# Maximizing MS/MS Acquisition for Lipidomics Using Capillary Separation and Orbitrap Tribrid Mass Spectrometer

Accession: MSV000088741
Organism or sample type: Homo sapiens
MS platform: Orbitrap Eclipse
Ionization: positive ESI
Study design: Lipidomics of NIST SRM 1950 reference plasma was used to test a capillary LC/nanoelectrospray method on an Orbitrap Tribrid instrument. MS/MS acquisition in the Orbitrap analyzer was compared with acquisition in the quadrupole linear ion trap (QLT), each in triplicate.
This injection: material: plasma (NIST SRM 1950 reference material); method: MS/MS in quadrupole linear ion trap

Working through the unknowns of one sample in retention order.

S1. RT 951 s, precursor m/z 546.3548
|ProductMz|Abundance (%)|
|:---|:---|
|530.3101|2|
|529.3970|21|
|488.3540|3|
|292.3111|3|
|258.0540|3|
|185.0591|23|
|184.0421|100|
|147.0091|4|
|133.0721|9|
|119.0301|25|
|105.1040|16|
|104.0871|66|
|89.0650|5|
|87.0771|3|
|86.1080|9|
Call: The ion is C28H53NO7P+. A better scan would help confirm this. Some main peaks are unassigned, so the spectrum may be mixed.

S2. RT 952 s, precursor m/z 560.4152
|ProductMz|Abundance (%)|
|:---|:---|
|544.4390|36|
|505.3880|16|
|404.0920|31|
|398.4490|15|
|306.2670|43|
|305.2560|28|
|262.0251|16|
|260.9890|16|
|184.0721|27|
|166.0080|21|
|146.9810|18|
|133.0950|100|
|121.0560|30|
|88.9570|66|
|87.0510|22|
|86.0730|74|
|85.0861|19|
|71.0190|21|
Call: The ion is C30H58NO8+. A better scan would help confirm this. Some main peaks are unassigned, so the spectrum may be mixed.

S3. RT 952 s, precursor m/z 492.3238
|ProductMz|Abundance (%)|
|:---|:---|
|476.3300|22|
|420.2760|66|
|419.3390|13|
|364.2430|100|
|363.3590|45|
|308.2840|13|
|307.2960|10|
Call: Tentative composition C28H47NO4P+. A better scan would help confirm this.

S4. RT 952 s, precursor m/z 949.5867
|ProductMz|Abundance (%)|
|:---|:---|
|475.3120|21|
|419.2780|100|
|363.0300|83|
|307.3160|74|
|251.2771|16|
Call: Tentative composition C56H87O8P2+. Another ion of the same compound would help confirm this.

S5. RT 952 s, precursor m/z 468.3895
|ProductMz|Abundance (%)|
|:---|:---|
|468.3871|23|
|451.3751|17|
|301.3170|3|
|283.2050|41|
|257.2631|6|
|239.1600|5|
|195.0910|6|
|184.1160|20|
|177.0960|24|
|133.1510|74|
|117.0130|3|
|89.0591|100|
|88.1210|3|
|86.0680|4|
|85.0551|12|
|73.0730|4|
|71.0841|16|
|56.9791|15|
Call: Tentative composition C24H54NO7+. Some main peaks are unassigned, so the spectrum may be mixed.

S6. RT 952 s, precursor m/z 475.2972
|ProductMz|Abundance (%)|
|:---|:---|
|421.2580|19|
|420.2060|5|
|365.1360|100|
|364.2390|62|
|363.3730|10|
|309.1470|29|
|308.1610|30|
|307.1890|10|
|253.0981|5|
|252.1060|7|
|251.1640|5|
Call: The ion is C28H44O4P+. A better scan would help confirm this. Some main peaks are unassigned, so the spectrum may be mixed.

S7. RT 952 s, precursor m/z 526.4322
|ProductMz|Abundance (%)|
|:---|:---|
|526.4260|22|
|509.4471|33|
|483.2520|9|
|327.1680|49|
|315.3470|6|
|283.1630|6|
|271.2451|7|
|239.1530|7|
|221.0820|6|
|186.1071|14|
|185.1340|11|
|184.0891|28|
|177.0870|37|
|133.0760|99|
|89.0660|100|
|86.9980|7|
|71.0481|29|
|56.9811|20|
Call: Tentative composition C27H60NO8+. A better scan would help confirm this. Some main peaks are unassigned, so the spectrum may be mixed.

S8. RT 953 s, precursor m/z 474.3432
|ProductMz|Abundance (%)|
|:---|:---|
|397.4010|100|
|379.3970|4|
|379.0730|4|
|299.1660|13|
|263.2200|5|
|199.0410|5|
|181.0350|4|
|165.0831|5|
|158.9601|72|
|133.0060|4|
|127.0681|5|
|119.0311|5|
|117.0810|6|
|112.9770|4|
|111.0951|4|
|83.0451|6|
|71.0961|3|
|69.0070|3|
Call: Tentative composition C25H48NO7+. A better scan would help confirm this. Some main peaks are unassigned, so the spectrum may be mixed.

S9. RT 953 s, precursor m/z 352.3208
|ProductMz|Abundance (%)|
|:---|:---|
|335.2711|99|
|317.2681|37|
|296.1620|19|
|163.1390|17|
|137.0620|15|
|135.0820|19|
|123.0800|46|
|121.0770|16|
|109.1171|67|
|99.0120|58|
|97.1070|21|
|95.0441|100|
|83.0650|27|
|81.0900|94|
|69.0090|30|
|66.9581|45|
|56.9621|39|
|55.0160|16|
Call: Tentative composition C22H42NO2+. Some main peaks are unassigned, so the spectrum may be mixed.

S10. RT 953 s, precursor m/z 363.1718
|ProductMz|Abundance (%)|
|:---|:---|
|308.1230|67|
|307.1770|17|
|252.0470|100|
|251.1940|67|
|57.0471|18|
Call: The ion is C20H28O4P+. A better scan would help confirm this. Some main peaks are unassigned, so the spectrum may be mixed.

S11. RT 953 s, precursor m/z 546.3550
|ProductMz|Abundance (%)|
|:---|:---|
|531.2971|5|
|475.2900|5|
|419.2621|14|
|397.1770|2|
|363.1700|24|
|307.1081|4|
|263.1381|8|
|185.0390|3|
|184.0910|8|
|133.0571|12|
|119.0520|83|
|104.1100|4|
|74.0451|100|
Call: The ion is C28H53NO7P+. A better scan would help confirm this. Some main peaks are unassigned, so the spectrum may be mixed.

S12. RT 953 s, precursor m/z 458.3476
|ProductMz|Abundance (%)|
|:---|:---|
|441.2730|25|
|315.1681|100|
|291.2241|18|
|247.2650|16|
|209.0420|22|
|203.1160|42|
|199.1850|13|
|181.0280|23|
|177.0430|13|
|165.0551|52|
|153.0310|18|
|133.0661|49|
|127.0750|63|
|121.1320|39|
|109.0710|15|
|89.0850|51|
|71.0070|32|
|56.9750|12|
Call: Peaks explained: 165.0551 C9H9O3+, 127.0750 C7H11O2+. Tentative composition C25H48NO6+.

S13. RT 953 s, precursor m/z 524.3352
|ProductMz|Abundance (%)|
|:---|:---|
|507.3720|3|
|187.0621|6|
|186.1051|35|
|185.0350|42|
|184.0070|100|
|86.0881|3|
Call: Tentative composition C25H51NO8P+.

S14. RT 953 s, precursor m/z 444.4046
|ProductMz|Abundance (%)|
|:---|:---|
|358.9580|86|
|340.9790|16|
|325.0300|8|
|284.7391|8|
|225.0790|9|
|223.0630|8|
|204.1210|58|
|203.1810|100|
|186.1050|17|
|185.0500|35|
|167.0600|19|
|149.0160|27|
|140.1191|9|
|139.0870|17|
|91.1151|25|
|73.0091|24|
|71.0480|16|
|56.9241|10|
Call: Tentative composition C26H54NO4+. Some main peaks are unassigned, so the spectrum may be mixed.

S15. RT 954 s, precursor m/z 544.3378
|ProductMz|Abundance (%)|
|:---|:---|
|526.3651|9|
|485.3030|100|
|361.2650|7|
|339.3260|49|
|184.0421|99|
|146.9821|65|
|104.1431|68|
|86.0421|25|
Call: Tentative composition C28H51NO7P+. A better scan would help confirm this.
